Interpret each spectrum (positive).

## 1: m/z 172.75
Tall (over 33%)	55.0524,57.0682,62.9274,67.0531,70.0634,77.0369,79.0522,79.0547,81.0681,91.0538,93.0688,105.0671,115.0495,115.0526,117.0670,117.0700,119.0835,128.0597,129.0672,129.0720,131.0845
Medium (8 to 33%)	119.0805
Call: No formula scored well. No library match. Eluted at 10.5 min.

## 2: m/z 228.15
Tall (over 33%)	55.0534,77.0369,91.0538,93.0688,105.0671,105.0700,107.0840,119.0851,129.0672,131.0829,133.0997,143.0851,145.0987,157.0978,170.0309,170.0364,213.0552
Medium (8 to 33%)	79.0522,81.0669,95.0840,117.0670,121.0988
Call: Low-mass fragments fit 105.0700 C8H9+, 91.0538 C7H7+. No formula scored well. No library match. Eluted at 10.5 min.

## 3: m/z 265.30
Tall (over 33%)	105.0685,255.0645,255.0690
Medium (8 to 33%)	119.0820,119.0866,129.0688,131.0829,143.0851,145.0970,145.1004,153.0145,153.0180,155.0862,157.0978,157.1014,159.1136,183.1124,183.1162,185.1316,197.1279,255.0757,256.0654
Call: No formula scored well. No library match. Eluted at 10.5 min.

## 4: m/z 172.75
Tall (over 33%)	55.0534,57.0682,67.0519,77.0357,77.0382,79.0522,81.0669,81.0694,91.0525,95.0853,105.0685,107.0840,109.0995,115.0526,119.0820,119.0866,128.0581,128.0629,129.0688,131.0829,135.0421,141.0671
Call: No formula scored well. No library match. Eluted at 10.5 min.

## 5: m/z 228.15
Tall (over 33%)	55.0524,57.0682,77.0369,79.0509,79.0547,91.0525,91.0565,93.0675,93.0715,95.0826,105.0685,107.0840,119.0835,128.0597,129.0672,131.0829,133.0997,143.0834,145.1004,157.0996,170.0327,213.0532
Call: Low-mass fragments fit 79.0547 C6H7+. No formula scored well. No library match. Eluted at 10.5 min.

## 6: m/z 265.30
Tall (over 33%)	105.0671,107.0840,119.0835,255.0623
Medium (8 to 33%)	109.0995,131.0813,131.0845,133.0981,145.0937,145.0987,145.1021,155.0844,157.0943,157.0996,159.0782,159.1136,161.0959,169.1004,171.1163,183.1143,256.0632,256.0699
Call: No formula scored well. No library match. Eluted at 10.5 min.

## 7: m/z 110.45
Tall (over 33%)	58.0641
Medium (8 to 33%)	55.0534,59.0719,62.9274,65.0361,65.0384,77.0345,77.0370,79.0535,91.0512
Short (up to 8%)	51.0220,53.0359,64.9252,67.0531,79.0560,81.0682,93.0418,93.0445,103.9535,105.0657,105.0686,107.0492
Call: No formula scored well. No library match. Eluted at 10.5 min.

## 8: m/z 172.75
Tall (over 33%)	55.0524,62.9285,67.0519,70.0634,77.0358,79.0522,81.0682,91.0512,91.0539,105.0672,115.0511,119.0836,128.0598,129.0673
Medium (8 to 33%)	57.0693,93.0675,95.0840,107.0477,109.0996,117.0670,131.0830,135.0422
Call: No formula scored well. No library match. Eluted at 10.5 min.

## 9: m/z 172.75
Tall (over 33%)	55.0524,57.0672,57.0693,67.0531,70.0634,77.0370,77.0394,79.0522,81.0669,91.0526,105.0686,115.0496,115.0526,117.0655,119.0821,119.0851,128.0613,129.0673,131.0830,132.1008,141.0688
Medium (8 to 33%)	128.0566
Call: No formula scored well. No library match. Eluted at 10.5 min.

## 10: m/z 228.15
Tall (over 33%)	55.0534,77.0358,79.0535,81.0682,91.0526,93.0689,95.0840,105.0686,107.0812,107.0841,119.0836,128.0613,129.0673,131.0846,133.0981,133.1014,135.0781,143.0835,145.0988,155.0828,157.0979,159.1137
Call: Low-mass fragments fit 133.1014 C10H13+, 107.0812 C3H11N2O2+. No formula scored well. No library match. Eluted at 10.5 min.

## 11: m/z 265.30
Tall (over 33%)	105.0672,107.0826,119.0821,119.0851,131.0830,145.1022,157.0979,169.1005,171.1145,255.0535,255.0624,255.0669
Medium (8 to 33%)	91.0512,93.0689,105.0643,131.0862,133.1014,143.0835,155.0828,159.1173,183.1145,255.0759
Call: No formula scored well. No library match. Eluted at 10.5 min.

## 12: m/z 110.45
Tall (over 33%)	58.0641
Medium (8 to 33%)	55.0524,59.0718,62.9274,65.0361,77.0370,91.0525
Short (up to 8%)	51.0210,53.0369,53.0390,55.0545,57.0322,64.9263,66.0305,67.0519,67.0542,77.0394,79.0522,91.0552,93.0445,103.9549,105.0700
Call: No formula scored well. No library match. Eluted at 10.5 min.

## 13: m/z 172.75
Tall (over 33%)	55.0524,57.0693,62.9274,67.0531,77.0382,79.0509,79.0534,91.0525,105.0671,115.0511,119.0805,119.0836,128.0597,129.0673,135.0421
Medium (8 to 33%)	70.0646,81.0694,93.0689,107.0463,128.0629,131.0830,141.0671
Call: No formula scored well. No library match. Eluted at 10.5 min.

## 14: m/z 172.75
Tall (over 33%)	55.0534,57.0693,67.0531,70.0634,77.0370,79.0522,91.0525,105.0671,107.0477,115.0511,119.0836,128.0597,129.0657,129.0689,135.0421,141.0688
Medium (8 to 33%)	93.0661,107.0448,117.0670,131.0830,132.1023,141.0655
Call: No formula scored well. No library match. Eluted at 10.5 min.

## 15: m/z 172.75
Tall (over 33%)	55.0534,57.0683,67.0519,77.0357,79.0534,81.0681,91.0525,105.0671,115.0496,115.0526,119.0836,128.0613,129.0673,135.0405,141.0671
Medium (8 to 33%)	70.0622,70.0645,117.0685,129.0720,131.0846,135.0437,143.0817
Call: No formula scored well. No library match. Eluted at 10.5 min.

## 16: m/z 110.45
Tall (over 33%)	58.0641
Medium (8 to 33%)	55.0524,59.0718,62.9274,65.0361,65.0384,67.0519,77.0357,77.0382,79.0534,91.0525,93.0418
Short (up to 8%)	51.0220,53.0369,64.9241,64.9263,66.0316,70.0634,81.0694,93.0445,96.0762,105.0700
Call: No formula scored well. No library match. Eluted at 10.6 min.

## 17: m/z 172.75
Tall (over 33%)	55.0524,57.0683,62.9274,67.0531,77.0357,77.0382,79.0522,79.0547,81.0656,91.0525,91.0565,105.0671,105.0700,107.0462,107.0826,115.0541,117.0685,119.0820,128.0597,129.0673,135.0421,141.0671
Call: No formula scored well. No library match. Eluted at 10.6 min.

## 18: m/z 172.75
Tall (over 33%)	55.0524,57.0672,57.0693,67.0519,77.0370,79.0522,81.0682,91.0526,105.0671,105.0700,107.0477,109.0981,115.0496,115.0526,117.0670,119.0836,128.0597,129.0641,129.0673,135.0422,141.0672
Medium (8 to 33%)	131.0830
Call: No formula scored well. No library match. Eluted at 10.6 min.

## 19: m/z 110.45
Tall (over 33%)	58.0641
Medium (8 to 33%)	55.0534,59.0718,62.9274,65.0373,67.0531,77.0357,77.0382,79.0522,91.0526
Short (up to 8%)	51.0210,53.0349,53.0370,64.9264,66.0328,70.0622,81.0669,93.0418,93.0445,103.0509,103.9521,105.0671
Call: No formula scored well. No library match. Eluted at 10.6 min.

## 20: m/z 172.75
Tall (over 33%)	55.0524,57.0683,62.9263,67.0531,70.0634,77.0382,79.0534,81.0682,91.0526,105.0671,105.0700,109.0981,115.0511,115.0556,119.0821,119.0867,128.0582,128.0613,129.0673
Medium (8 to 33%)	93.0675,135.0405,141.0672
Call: No formula scored well. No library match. Eluted at 10.6 min.

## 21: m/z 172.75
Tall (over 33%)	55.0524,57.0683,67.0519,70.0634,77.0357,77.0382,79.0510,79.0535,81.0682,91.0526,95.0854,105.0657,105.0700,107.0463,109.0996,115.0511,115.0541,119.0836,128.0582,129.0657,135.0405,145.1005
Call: No formula scored well. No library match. Eluted at 10.6 min.

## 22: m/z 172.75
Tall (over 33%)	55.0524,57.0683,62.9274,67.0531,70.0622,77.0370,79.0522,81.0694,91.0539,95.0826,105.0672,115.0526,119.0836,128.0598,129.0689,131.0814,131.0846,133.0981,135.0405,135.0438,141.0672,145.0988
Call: No formula scored well. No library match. Eluted at 10.6 min.

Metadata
Organism listed for the study: Water
Sample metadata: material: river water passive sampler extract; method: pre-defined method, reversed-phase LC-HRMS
Keywords: Network
